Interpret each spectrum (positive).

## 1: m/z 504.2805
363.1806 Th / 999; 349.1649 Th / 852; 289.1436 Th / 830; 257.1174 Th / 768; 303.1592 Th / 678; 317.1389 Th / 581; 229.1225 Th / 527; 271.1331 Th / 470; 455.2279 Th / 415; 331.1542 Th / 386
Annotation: Tentative composition C24H42NO10+. This scan alone may not settle the call. Some main peaks are unassigned, so the spectrum may be mixed. Observed at 10.2 min.

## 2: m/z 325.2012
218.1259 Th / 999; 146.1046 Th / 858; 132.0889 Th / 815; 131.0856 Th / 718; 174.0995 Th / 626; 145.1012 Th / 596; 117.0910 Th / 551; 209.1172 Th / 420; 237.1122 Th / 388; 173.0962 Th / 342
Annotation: Tentative composition C18H29O5+. This scan alone may not settle the call. Some main peaks are unassigned, so the spectrum may be mixed. Observed at 10.2 min.

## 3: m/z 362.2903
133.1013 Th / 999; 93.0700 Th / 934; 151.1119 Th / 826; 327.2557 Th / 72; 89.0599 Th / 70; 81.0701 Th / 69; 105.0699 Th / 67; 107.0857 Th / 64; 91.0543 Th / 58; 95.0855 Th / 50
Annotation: Ion C19H40NO5+, likely [M+NH4]+ of C19H36O5; structure open. Confidence 0.73. Observed at 10.1 min.
Peak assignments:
81.0701 = C6H9+
91.0543 = C7H7+
93.0700 = C7H9+
95.0855 = C7H11+
105.0699 = C8H9+
107.0857 = C8H11+
133.1013 = C10H13+
151.1119 = C10H15O+

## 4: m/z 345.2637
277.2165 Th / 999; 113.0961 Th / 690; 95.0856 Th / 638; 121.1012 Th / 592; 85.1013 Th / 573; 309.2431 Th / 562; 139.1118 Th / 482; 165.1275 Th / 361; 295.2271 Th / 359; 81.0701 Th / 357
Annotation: A weak lead: FA 18:1;O3 methyl ester, C19H36O5, [M+H]+. Confidence 0.54. Observed at 10.2 min.
Peak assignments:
81.0701 = C6H9+
85.1013 = C6H13+
95.0856 = C7H11+
113.0961 = C7H13O+
121.1012 = C9H13+
139.1118 = C9H15O+
165.1275 = C11H17O+ (C8H20O4 lost)
277.2165 = C18H29O2+ (CH8O3 lost)
295.2271 = C18H31O3+ (CH6O2 lost)
309.2431 = C19H33O3+ (2 H2O lost)

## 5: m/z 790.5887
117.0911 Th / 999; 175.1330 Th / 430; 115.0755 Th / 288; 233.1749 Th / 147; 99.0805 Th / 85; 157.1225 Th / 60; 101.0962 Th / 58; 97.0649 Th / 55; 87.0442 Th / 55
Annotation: [M+NH4]+ of C39H80O14, probably CC(O)COC(C)COC(C)COC(C)COC(C)COC(C)COC(C)COC(C)COC(C)COC(C)COC(C)COC(C)COC(C)CO. Confidence 0.76. Observed at 10.2 min.
Peak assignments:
87.0442 = C4H7O2+
97.0649 = C6H9O+
99.0805 = C6H11O+
101.0962 = C6H13O+
115.0755 = C6H11O2+
117.0911 = C6H13O2+
157.1225 = C9H17O2+
175.1330 = C9H19O3+
233.1749 = C12H25O4+
Possible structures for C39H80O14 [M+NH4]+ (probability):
0.76 CC(O)COC(C)COC(C)COC(C)COC(C)COC(C)COC(C)COC(C)COC(C)COC(C)COC(C)COC(C)COC(C)CO
0.24 not listed

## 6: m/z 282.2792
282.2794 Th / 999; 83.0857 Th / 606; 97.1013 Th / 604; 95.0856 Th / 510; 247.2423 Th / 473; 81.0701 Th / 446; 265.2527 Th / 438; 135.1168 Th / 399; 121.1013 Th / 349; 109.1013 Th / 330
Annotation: A weak lead: FA 18:1 amide, C18H35NO, [M+H]+. Confidence 0.64. Observed at 10.3 min.
Peak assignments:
81.0701 = C6H9+
83.0857 = C6H11+ (C12H25NO lost)
95.0856 = C7H11+ (C11H25NO lost)
97.1013 = C7H13+ (C11H23NO lost)
109.1013 = C8H13+ (C10H23NO lost)
121.1013 = C9H13+ (C9H23NO lost)
135.1168 = C10H15+ (C8H21NO lost)
247.2423 = C18H31+ (H2O + NH3 lost)
265.2527 = C18H33O+ (NH3 lost)
282.2794 = precursor

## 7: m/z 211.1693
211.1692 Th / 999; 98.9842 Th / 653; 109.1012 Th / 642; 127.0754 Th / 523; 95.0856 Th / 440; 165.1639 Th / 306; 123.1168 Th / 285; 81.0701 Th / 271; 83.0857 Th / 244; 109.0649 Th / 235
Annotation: Ion C13H23O2+, likely [M+H]+ of C13H22O2; structure open. Confidence 0.97. Observed at 10.3 min.
Peak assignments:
81.0701 = C6H9+ (C7H14O2 lost)
83.0857 = C6H11+ (C7H12O2 lost)
95.0856 = C7H11+ (C6H12O2 lost)
109.0649 = C7H9O+ (C6H14O lost)
109.1012 = C8H13+ (C5H10O2 lost)
123.1168 = C9H15+ (C4H8O2 lost)
127.0754 = C7H11O2+ (C6H12 lost)
165.1639 = C12H21+ (CH2O2 lost)
211.1692 = precursor

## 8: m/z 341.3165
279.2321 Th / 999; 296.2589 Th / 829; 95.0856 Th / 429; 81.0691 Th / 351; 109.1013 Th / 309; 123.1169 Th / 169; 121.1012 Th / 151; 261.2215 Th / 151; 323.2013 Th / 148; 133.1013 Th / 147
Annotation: Tentative composition C20H41N2O2+. Another ion of the same compound would help confirm this. Confidence 0.89. Observed at 10.2 min.
Peak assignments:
81.0691 = C6H9+
95.0856 = C7H11+
109.1013 = C8H13+
121.1012 = C9H13+
123.1169 = C9H15+
133.1013 = C10H13+
296.2589 = C18H34NO2+ (C2H7N lost)

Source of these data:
Source given for the study: environmental samples
Acquired on: Q Exactive
Study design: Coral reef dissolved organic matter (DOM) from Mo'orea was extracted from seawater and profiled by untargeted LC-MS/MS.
Material: seawater DOM (PPL extract)
Setting: coral reef, Mo'orea
Method: Q Exactive LC-MS/MS, PPL extract
Dataset: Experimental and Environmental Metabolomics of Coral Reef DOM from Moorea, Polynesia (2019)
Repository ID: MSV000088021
